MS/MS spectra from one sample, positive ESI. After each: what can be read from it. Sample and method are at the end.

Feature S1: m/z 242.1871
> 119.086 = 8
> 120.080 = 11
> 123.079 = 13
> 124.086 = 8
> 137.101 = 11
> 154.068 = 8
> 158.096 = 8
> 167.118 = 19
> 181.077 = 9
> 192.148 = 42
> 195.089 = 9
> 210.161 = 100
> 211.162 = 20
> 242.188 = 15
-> Neutral losses: CH4O to 210.161. No confident formula. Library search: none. Elutes at 3.0 min.

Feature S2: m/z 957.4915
> 155.081 = 18 = C7H11N2O2+
> 244.127 = 100
> 245.076 = 19
> 301.151 = 94
> 302.149 = 19 = C16H20N3O3+
> 358.159 = 25
> 414.233 = 52
> 431.178 = 19
> 516.266 = 19
> 526.251 = 38
> 544.260 = 58
> 657.340 = 39
> 714.368 = 23
> 957.488 = 92 = C46H69N8O14+ (precursor)
-> Likely formula C23H34N4O7 ([2M+H]+, ion C46H69N8O14+). Another ion of the same compound would help confirm this. Elutes at 3.0 min.

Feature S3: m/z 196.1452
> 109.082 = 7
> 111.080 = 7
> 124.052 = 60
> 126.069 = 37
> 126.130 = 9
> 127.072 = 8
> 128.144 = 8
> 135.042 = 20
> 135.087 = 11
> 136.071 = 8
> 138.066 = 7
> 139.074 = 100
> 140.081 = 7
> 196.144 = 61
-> Ion formula probably C10H18N3O+. A better scan would help confirm this. Elutes at 3.3 min.

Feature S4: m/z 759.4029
> 159.090 = 30
> 185.168 = 91
> 213.158 = 67
> 245.095 = 22
> 262.113 = 22
> 284.197 = 19
> 286.138 = 49
> 300.153 = 51
> 385.208 = 26 = C16H33O10+
> 399.222 = 100 = C17H35O10+
> 400.236 = 29
> 470.289 = 21
> 498.285 = 41
> 684.370 = 19
-> Ion formula probably C32H64NaO18+. Another ion of the same compound would help confirm this. Elutes at 3.4 min.

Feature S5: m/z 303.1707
> 130.065 = 41 = C9H8N+ (loss of C8H15NO3)
> 132.046 = 10
> 132.075 = 7
> 146.061 = 12 = C9H8NO+ (loss of C8H15NO2)
> 151.082 = 7
> 158.060 = 100 = C10H8NO+ (loss of C7H15NO2)
> 160.074 = 22
> 175.086 = 9 = C10H11N2O+ (loss of C7H12O2)
> 192.136 = 9
> 231.081 = 7
> 257.127 = 14 = C15H17N2O2+ (loss of C2H6O)
> 257.165 = 41 = C16H21N2O+ (loss of CH2O2)
> 258.163 = 11
> 285.169 = 7
-> Likely formula C17H22N2O3 ([M+H]+, ion C17H23N2O3+). Elutes at 3.6 min.
Chance of each structure for C17H22N2O3 [M+H]+: 0.13 COC(=O)C(CC(C)C)NC(=O)c1ccc2ccn(C)c2c1; 0.87 none of these

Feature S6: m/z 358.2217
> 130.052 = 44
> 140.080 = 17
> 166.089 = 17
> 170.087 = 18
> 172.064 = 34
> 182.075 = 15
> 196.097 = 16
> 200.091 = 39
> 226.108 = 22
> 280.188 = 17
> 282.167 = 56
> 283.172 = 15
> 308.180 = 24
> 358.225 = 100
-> No confident formula. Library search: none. Elutes at 3.6 min.

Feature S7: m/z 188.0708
> 117.059 = 6
> 128.049 = 15 = C9H6N+ (loss of C2H4O2)
> 129.056 = 7
> 130.066 = 8 = C9H8N+ (loss of C2H2O2)
> 133.053 = 10
> 142.067 = 4
> 143.073 = 4
> 144.048 = 4
> 145.054 = 25
> 146.053 = 4
> 160.076 = 58 = C10H10NO+ (loss of CO)
> 161.051 = 7
> 161.083 = 7
> 188.071 = 100 = C11H10NO2+ (precursor)
-> Ion formula C11H10NO2+; adduct and structure open. A better scan would help confirm this. Elutes at 3.9 min.

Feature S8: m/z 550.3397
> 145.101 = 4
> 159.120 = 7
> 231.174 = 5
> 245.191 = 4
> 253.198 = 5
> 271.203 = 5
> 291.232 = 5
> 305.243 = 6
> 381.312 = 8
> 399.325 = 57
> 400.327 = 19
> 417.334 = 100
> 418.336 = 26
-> Ion formula C27H52NO8S+; adduct and structure open. Elutes at 4.3 min.

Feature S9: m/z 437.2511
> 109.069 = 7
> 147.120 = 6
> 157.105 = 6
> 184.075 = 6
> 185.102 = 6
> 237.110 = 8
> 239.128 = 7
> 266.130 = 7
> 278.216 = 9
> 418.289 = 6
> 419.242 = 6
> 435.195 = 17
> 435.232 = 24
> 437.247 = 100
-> Neutral losses: H2O to 419.242. No confident formula. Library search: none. Elutes at 4.6 min.

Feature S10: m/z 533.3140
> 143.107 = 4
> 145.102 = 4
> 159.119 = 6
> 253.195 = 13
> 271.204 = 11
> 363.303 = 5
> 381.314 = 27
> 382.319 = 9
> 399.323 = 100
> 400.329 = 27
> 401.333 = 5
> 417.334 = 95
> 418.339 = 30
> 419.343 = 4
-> Ion formula C27H49O8S+; adduct and structure open. Much of the strong signal is not assigned to this ion. Elutes at 4.7 min.

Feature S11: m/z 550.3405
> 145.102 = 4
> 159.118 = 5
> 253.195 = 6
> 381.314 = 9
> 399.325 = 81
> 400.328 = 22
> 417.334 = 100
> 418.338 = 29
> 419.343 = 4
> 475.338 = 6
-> Ion formula C27H52NO8S+; adduct and structure open. Elutes at 4.7 min.

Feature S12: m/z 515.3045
> 107.088 = 27
> 109.104 = 22
> 145.103 = 32 = C8H17S+
> 147.118 = 26 = C11H15+
> 159.120 = 28 = C9H19S+
> 161.135 = 22 = C9H21S+
> 227.181 = 21
> 253.198 = 37 = C16H29S+
> 271.202 = 34
> 273.219 = 19 = C19H29O+
> 381.316 = 58 = C24H45OS+ (loss of C3H2O6)
> 399.324 = 100
> 400.324 = 36
> 417.336 = 32 = C27H45O3+ (loss of H2O4S)
-> Ion formula C27H47O7S+; adduct and structure open. Likely class: Steroids and steroid derivatives. Elutes at 4.8 min.

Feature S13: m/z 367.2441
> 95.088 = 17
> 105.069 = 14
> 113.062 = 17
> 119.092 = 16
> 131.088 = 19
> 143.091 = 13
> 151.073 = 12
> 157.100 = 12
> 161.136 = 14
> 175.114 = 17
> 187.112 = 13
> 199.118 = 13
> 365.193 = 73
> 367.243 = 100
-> No confident formula. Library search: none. Elutes at 4.9 min.

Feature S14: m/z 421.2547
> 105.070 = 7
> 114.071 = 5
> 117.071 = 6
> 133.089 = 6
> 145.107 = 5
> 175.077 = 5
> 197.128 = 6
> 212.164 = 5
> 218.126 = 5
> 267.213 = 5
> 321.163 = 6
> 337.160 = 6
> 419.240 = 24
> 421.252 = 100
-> Fragments with one fitting formula: 105.070 C8H9+. No confident formula. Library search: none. Elutes at 5.0 min.

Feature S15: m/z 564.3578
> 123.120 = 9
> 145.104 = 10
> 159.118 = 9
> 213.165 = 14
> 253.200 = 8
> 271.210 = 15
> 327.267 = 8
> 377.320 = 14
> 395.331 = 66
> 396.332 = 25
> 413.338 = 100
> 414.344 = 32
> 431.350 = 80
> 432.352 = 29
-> Ion formula C28H54NO8S+; adduct and structure open. Elutes at 5.1 min.

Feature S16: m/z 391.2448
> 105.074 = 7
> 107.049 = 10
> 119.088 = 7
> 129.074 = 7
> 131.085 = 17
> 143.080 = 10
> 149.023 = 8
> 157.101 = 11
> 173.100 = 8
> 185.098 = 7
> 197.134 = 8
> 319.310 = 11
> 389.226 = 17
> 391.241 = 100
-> Ion formula C21H36NaO5+; adduct and structure open. Another ion of the same compound would help confirm this. Elutes at 5.1 min.

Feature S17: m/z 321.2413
> 107.085 = 18 = C8H11+
> 109.102 = 21 = C8H13+
> 121.102 = 27 = C9H13+
> 133.101 = 21 = C10H13+ (loss of C10H20O3)
> 135.118 = 52
> 137.097 = 17 = C9H13O+ (loss of C11H20O2)
> 145.104 = 18
> 149.097 = 15 = C10H13O+ (loss of C10H20O2)
> 151.113 = 30
> 163.114 = 49
> 275.237 = 100 = C19H31O+ (loss of CH2O2)
> 276.238 = 17
> 303.230 = 99 = C20H31O2+ (loss of H2O)
> 304.235 = 20
-> Tentatively 12,15-Epoxy-13,14-dimethyloctadeca-12,14,16-trienoic acid, CC=Cc1oc(CCCCCCCCCCC(=O)O)c(C)c1C or a related isomer (C20H32O3, [M+H]+). Elutes at 5.2 min.
Chance of each structure for C20H32O3 [M+H]+: 0.55 12,15-Epoxy-13,14-dimethyloctadeca-12,14,16-trienoic acid, CC=Cc1oc(CCCCCCCCCCC(=O)O)c(C)c1C; 0.06 6-Oxocativic acid, CC1=CC(=O)C2C(C)(C)CCCC2(C)C1CCC(C)CC(=O)O; 0.39 none of these

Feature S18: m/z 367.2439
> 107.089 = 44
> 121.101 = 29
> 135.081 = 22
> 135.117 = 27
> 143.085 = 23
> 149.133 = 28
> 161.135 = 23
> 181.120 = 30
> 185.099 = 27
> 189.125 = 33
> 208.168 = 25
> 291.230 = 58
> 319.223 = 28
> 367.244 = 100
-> Fragments with one fitting formula: 149.133 C11H17+, 143.085 C11H11+, 135.117 C10H15+. No confident formula. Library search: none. Elutes at 5.3 min.

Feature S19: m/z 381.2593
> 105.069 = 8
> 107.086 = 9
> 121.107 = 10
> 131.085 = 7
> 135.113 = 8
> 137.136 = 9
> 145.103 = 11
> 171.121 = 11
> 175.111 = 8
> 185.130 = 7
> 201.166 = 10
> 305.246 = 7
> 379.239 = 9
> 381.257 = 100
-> Ion formula probably C20H38NaO5+. Another ion of the same compound would help confirm this. Elutes at 5.6 min.

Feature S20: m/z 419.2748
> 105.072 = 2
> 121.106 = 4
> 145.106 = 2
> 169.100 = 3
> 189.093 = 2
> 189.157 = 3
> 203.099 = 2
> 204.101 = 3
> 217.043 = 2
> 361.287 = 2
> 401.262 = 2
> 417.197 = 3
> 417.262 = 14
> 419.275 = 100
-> Ion formula probably C25H39O5+. A better scan would help confirm this. Elutes at 5.8 min.

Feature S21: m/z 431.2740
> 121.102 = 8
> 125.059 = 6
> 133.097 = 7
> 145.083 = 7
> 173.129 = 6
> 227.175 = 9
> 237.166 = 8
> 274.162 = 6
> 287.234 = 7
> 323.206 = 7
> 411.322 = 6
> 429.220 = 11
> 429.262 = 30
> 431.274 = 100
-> Ion formula probably C24H40NaO5+. A better scan would help confirm this. Elutes at 6.0 min.

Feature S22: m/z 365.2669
> 95.088 = 26
> 107.087 = 81 = C8H11+
> 121.103 = 54 = C9H13+
> 133.104 = 59
> 135.085 = 32
> 135.118 = 68 = C10H15+
> 149.133 = 52 = C11H17+
> 161.100 = 25
> 161.133 = 30 = C12H17+
> 273.227 = 38
> 301.216 = 31 = C20H29O2+ (loss of C2H8O2)
> 305.246 = 100 = C20H33O2+ (loss of C2H4O2)
> 333.240 = 44 = C21H33O3+ (loss of CH4O)
> 334.245 = 25
-> Ion formula probably C22H37O4+. Elutes at 6.1 min.

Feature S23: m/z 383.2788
> 107.088 = 41
> 119.087 = 19 = C9H11+
> 121.104 = 34
> 135.118 = 40
> 147.117 = 36 = C11H15+
> 149.098 = 31
> 149.134 = 27 = C11H17+
> 153.129 = 19
> 163.113 = 32 = C11H15O+
> 181.122 = 25 = C11H17O2+
> 273.219 = 34 = C19H29O+ (loss of C3H10O4)
> 301.213 = 29 = C20H29O2+ (loss of C2H10O3)
> 305.246 = 91 = C20H33O2+ (loss of C2H6O3)
> 333.240 = 100 = C21H33O3+ (loss of CH6O2)
-> Ion formula probably C22H39O5+. Another ion of the same compound would help confirm this. Elutes at 6.1 min.

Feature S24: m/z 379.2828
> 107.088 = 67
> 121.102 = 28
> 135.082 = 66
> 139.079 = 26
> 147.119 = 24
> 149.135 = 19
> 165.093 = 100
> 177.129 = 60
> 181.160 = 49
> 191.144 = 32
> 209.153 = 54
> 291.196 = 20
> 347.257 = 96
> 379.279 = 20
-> Ion formula C23H39O4+; adduct and structure open. A better scan would help confirm this. Elutes at 6.9 min.

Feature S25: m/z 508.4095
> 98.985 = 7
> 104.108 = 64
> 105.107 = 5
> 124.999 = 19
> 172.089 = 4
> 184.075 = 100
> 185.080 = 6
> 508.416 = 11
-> Likely formula C27H58NO5P ([M+H]+, ion C27H59NO5P+). Elutes at 7.2 min.

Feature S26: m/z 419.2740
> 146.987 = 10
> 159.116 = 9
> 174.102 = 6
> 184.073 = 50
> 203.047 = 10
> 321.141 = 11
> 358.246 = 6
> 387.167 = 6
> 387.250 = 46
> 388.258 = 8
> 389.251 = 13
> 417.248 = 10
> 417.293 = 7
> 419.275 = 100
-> Neutral losses: CH4O to 387.250. Formula candidates: C20H39N2O7+ 0.10. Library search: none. Elutes at 7.2 min.

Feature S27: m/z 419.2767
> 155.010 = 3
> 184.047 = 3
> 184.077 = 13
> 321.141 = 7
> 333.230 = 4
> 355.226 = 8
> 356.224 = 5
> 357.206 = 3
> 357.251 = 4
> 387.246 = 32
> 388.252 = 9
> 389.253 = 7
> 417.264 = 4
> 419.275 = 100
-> Ion formula C23H40NaO5+; adduct and structure open. A better scan would help confirm this. Elutes at 7.3 min.

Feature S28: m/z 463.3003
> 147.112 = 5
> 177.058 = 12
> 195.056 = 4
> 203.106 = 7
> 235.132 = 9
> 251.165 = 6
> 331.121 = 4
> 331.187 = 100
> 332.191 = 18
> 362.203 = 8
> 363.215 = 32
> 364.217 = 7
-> Formula candidates: C22H43N2O8+ 0.15. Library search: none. Elutes at 7.3 min.

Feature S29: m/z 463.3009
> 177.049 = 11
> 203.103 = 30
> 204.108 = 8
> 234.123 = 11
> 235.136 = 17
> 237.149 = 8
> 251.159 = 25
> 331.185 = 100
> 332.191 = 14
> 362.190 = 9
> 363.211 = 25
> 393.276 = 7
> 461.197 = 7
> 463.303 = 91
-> Formula candidates: C22H43N2O8+ 0.18. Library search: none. Elutes at 7.4 min.

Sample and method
Source given for the study: animalia
Instrument: maXis
Preparation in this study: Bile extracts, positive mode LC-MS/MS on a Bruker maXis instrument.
Material: bile
Method: positive mode LC-MS/MS, maXis
Project: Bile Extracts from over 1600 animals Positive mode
